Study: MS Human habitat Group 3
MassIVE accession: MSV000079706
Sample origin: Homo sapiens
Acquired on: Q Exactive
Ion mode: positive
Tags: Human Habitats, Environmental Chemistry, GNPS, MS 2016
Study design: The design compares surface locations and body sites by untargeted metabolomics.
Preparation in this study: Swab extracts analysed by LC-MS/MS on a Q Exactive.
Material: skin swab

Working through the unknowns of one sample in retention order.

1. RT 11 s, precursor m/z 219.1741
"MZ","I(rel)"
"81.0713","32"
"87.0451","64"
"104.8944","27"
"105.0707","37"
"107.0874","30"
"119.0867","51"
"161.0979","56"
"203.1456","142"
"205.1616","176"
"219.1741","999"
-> Best ion formula, uncertain: C15H23O+.

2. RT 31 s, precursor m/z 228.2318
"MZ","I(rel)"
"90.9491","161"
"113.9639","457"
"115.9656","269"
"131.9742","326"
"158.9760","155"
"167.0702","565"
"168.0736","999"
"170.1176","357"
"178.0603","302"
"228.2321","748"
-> Best ion formula, uncertain: C14H30NO+. A better scan would help confirm this. Some main peaks are unassigned, so the spectrum may be mixed.

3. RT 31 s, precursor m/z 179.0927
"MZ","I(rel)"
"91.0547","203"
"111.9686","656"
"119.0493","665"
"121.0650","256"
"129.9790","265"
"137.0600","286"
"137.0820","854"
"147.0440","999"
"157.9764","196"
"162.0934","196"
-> Best ion formula, uncertain: C8H11N4O+. A better scan would help confirm this.

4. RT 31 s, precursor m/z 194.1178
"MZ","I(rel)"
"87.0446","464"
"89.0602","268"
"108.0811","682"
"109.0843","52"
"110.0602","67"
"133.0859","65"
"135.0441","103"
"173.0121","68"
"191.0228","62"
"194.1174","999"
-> Composition C11H16NO2+; not identified further. A better scan would help confirm this.
Peak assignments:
87.0446 C4H7O2+
108.0811 C7H10N+ (loss of C4H6O2)
110.0602 C6H8NO+ (loss of C5H8O)
135.0441 C8H7O2+ (loss of C3H9N)
194.1174 C11H16NO2+ (precursor)

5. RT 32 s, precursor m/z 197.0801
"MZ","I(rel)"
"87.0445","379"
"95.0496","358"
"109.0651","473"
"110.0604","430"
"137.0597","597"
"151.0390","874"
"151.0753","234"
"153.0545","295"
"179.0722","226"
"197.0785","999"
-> Losses from the precursor: CH2O2 to 151.0753, C2H6O to 151.0390, C2H4O2 to 137.0597. Tentative formulas, best first: C10H13O4+ (score 0.81, explains 65%). The first would be C10H12O4 as [M+H]+. Under C10H13O4+: peaks explained: 153.0545 C8H9O3+, 151.0753 C9H11O2+, 151.0390 C8H7O3+, 137.0597 C8H9O2+, 109.0651 C7H9O+, 95.0496 C6H7O+, 87.0445 C4H7O2+.

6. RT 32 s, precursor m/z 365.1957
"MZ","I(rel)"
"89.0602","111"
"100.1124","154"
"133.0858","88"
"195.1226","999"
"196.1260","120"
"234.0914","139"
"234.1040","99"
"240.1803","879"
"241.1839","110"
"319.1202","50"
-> Low-mass fragments fit 100.1124 C6H14N+, 89.0602 C4H9O2+.

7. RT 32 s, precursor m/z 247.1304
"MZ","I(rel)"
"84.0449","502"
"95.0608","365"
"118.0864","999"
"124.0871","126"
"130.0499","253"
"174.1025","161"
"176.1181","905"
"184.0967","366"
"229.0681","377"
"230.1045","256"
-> Losses from the precursor: NH3 to 230.1045. Low-mass fragments fit 174.1025 C10H12N3+, 130.0499 C5H8NO3+, 124.0871 C6H10N3+, 118.0864 C5H12NO2+, 95.0608 C5H7N2+, 84.0449 C4H6NO+. Possible markers: 84.0449 (glutamate or glutamine fragment).

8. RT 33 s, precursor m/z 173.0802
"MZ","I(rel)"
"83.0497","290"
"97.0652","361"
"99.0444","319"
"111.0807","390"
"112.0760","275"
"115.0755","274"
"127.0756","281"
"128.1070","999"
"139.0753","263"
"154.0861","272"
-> Best ion formula, uncertain: C8H13O4+. A better scan would help confirm this.
Peak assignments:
83.0497 C5H7O+ (loss of C3H6O3)
97.0652 C6H9O+ (loss of C2H4O3)
99.0444 C5H7O2+ (loss of C3H6O2)
111.0807 C7H11O+ (loss of CH2O3)
115.0755 C6H11O2+ (loss of C2H2O2)
127.0756 C7H11O2+ (loss of CH2O2)

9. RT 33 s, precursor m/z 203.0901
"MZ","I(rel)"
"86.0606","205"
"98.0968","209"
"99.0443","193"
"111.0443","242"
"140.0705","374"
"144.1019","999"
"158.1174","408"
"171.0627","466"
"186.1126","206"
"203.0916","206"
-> Best ion formula, uncertain: C9H15O5+. A better scan would help confirm this. Some main peaks are unassigned, so the spectrum may be mixed.

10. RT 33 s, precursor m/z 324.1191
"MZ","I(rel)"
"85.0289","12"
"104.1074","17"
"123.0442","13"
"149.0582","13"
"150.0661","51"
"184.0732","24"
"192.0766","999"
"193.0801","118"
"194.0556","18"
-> Losses from the precursor: C5H8O4 to 192.0766. Tentative formulas, best first: C14H18N3O6+ (score 0.74, explains 85%). The first would be C14H17N3O6 as [M+H]+. Under C14H18N3O6+: main product ions: 192.0766 C9H10N3O2+, 150.0661 C7H8N3O+.

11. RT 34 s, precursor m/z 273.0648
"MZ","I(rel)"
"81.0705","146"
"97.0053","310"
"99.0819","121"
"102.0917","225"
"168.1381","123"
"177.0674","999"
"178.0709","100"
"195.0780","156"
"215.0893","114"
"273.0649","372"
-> Low-mass fragments fit 102.0917 C5H12NO+, 81.0705 C6H9+.

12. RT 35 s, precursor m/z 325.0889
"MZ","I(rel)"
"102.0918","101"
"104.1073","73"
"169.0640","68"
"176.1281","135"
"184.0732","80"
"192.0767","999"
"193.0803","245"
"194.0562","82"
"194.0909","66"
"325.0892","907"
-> Best ion formula, uncertain: C13H18NaO8+. A better scan would help confirm this.
Peak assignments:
169.0640 C12H9O+
325.0892 C13H18NaO8+ (precursor)

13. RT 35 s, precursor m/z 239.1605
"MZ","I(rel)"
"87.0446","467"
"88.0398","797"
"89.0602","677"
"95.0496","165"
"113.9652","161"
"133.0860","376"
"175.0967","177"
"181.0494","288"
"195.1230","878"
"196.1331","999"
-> Low-mass fragments fit 89.0602 C4H9O2+, 87.0446 C4H7O2+. Possible markers: 89.0602 (polyethylene glycol unit).

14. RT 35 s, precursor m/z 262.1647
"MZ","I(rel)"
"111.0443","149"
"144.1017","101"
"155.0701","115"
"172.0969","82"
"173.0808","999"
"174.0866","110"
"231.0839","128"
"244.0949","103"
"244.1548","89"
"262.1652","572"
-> Best ion formula, uncertain: C12H24NO5+.
Peak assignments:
111.0443 C6H7O2+
144.1017 C7H14NO2+
172.0969 C8H14NO3+ (loss of C4H10O2)
173.0808 C8H13O4+ (loss of C4H11NO)
244.1548 C12H22NO4+ (loss of H2O)
262.1652 C12H24NO5+ (precursor)

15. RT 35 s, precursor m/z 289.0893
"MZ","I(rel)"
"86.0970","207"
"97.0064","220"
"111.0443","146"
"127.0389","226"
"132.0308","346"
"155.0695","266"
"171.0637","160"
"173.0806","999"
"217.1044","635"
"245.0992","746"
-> Losses from the precursor: CO2 to 245.0992. Low-mass fragments fit 111.0443 C6H7O2+, 86.0970 C5H12N+. Possible markers: 86.0970 (leucine or isoleucine immonium).

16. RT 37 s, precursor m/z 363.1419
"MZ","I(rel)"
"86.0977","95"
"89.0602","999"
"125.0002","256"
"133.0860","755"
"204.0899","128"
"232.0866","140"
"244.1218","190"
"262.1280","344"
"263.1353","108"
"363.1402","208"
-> Tentatively hexaethylene glycol monophosphate, O=P(O)(O)OCCOCCOCCOCCOCCOCCO or a related isomer (C12H27O10P, [M+H]+). Likely class: Organic phosphoric acids and derivatives. A better scan would help confirm this.
Structure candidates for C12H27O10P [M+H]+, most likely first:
hexaethylene glycol monophosphate, O=P(O)(O)OCCOCCOCCOCCOCCOCCO (0.33)
bis[2-[2-(2-hydroxyethoxy)ethoxy]ethyl] hydrogen phosphate, O=P(O)(OCCOCCOCCO)OCCOCCOCCO (0.03)
something else (0.64)
Peak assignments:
89.0602 C4H9O2+
125.0002 C2H6O4P+
363.1402 C12H28O10P+ (precursor)

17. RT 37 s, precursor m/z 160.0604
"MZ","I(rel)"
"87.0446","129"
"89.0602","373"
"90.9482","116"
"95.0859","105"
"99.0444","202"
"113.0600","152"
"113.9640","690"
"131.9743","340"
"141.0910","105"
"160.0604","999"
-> Low-mass fragments fit 113.0600 C6H9O2+, 99.0444 C5H7O2+, 89.0602 C4H9O2+, 87.0446 C4H7O2+. Possible markers: 89.0602 (polyethylene glycol unit).

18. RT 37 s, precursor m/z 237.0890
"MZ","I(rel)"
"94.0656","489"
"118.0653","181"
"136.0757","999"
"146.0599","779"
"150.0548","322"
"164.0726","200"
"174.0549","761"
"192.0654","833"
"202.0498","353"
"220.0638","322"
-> Reads as calcium adduct ion (CaC7H19NO5+).

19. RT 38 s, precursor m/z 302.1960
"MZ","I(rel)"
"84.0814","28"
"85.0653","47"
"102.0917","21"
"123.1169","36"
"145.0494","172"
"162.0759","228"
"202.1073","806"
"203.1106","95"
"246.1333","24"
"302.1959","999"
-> Likely CC1(C)CC(O)CC(C)(C)N1CCOC(=O)CCC(=O)O (C15H27NO5, [M+H]+).
Structure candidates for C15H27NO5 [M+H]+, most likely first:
CC1(C)CC(O)CC(C)(C)N1CCOC(=O)CCC(=O)O (0.73)
something else (0.27)
Peak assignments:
85.0653 C5H9O+
123.1169 C9H15+
145.0494 C6H9O4+ (*CCOC(=O)CCC(=O)O)
162.0759 C6H12NO4+
202.1073 C9H16NO4+
302.1959 C15H28NO5+ (precursor)

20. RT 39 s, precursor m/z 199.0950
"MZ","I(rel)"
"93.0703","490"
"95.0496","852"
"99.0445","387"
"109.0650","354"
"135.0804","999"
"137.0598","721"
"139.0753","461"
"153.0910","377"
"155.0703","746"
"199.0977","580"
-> Ion C10H15O4+, likely [M+H]+ of C10H14O4; structure open. A better scan would help confirm this.
Peak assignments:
93.0703 C7H9+
95.0496 C6H7O+
99.0445 C5H7O2+
109.0650 C7H9O+ (loss of C3H6O3)
135.0804 C9H11O+ (loss of CH2O2 + H2O)
137.0598 C8H9O2+ (loss of C2H6O2)
139.0753 C8H11O2+ (loss of C2H4O2)
153.0910 C9H13O2+ (loss of CH2O2)
155.0703 C8H11O3+ (loss of C2H4O)
199.0977 C10H15O4+ (precursor)

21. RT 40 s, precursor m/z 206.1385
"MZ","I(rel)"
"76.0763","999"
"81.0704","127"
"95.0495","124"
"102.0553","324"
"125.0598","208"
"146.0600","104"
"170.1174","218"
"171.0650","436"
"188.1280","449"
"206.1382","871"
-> Likely Dexpanthenol, CC(C)(CO)C(O)C(=O)NCCCO (C9H19NO4, [M+H]+).
Structure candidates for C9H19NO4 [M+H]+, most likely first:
Dexpanthenol, CC(C)(CO)C(O)C(=O)NCCCO (0.78)
something else (0.22)
Peak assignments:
76.0763 C3H10NO+
81.0704 C6H9+
95.0495 C6H7O+
102.0553 C4H8NO2+ (*C(=O)NCCCO)
125.0598 C7H9O2+ (loss of C2H11NO2)
170.1174 C9H16NO2+ (loss of 2 H2O)
188.1280 C9H18NO3+ (loss of H2O)
206.1382 C9H20NO4+ (precursor)

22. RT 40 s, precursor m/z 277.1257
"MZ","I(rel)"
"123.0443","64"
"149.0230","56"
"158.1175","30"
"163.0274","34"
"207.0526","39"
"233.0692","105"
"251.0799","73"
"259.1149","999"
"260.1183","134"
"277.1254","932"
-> Ion C10H22NaO7+, likely [M+Na]+ of C10H22O7; structure open.
Structure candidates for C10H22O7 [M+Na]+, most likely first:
Dipentaerythritol, OCC(CO)(CO)COCC(CO)(CO)CO (0.10)
something else (0.90)
Peak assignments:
123.0443 C7H7O2+
259.1149 C10H20NaO6+ (loss of H2O)
277.1254 C10H22NaO7+ (precursor)

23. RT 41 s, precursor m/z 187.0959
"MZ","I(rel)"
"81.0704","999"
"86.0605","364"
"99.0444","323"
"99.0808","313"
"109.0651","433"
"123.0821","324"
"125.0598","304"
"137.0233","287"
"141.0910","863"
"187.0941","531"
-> Losses from the precursor: CH2O2 to 141.0910. Low-mass fragments fit 125.0598 C7H9O2+, 109.0651 C7H9O+, 99.0808 C6H11O+, 99.0444 C5H7O2+, 81.0704 C6H9+.

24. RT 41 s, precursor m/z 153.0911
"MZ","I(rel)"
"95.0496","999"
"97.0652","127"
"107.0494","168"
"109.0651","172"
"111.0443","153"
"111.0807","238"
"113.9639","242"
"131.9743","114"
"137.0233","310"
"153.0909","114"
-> Ion C9H13O2+, likely [M+H]+ of C9H12O2; structure open.
Peak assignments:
95.0496 C6H7O+ (loss of C3H6O)
97.0652 C6H9O+ (loss of C3H4O)
107.0494 C7H7O+ (loss of C2H6O)
109.0651 C7H9O+ (loss of C2H4O)
111.0443 C6H7O2+ (loss of C3H6)
111.0807 C7H11O+ (loss of C2H2O)
153.0909 C9H13O2+ (precursor)

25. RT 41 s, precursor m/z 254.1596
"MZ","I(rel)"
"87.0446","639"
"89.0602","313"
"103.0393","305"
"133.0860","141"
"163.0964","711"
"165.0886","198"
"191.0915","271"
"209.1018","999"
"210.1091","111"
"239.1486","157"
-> Ion C10H24NO6+, likely [M+NH4]+ of C10H20O6; structure open.
Peak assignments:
87.0446 C4H7O2+
89.0602 C4H9O2+
103.0393 C4H7O3+
163.0964 C7H15O4+ (loss of C3H9NO2)
191.0915 C8H15O5+ (loss of C2H9NO)
209.1018 C8H17O6+ (loss of C2H7N)

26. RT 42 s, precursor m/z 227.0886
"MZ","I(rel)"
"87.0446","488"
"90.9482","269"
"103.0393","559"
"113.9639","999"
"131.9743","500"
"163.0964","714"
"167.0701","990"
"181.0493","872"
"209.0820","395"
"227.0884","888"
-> Composition C9H16NaO5+; not identified further. Another ion of the same compound would help confirm this.

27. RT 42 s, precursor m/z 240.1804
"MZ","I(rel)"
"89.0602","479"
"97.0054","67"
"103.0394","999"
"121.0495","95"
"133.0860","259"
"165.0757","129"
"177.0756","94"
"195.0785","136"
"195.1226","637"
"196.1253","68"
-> Likely 3,6,9,12-Tetraoxatetradecan-1-ol, CCOCCOCCOCCOCCO (C10H22O5, [M+NH4]+). Likely class: Organooxygen compounds. A better scan would help confirm this.
Structure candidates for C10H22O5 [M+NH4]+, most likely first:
3,6,9,12-Tetraoxatetradecan-1-ol, CCOCCOCCOCCOCCO (0.72)
something else (0.28)
Peak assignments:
89.0602 C4H9O2+
103.0394 C4H7O3+
121.0495 C4H9O4+
195.1226 C8H19O5+ (loss of C2H7N)

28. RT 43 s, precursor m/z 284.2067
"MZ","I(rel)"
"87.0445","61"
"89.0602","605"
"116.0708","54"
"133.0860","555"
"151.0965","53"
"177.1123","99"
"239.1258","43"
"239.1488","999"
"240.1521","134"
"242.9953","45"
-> Tentatively 3,6,9,12,15-Pentaoxaheptadecan-1-ol, CCOCCOCCOCCOCCOCCO (C12H26O6, [M+NH4]+). Likely class: Organooxygen compounds.
Structure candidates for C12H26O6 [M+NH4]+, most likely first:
3,6,9,12,15-Pentaoxaheptadecan-1-ol, CCOCCOCCOCCOCCOCCO (0.54)
something else (0.46)
Peak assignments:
87.0445 C4H7O2+
89.0602 C4H9O2+
151.0965 C6H15O4+
239.1488 C10H23O6+ (loss of C2H7N)

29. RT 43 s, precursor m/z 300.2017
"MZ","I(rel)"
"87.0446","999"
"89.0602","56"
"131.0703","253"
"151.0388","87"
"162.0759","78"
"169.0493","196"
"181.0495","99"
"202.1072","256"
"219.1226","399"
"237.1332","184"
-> Best ion formula, uncertain: C12H30NO7+. This spectrum alone may not be enough to confirm it.
Peak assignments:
87.0446 C4H7O2+
89.0602 C4H9O2+
131.0703 C6H11O3+
162.0759 C6H12NO4+
202.1072 C9H16NO4+ (loss of C3H14O3)
219.1226 C10H19O5+ (loss of C2H11NO2)
237.1332 C10H21O6+ (loss of C2H9NO)

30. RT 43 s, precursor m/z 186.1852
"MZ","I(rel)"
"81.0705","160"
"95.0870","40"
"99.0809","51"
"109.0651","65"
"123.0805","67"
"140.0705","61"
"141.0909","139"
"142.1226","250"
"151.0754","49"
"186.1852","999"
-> Composition C11H24NO+; not identified further. A better scan would help confirm this.

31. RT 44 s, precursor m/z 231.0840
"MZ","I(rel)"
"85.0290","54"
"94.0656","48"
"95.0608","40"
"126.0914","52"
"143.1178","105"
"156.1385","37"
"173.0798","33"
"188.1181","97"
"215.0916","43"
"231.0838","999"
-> Low-mass fragments fit 126.0914 C7H12NO+, 95.0608 C5H7N2+, 94.0656 C6H8N+.

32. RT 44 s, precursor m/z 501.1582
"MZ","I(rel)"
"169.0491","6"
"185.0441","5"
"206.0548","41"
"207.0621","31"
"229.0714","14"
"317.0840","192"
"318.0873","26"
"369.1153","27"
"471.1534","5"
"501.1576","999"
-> Tentatively COc1cc(OC)c(OC2OC(COC3OCC(O)(CO)C3O)C(O)C(O)C2O)c(OC)c1 or a related isomer (C20H30O13, [M+Na]+). Likely class: Organooxygen compounds.
Peak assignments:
206.0548 C9H11NaO4+•
207.0621 C9H12NaO4+
229.0714 C10H13O6+
317.0840 C11H18NaO9+
369.1153 C15H22NaO9+
501.1576 C20H30NaO13+ (precursor)

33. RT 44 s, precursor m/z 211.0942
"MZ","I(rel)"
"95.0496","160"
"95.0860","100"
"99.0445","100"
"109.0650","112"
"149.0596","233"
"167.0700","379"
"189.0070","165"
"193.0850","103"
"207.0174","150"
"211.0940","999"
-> Best ion formula, uncertain: C9H16NaO4+. A better scan would help confirm this.

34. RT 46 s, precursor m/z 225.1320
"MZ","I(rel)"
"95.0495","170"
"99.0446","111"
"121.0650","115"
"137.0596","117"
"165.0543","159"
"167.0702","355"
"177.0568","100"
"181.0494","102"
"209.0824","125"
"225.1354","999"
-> Low-mass fragments fit 121.0650 C8H9O+, 95.0495 C6H7O+.
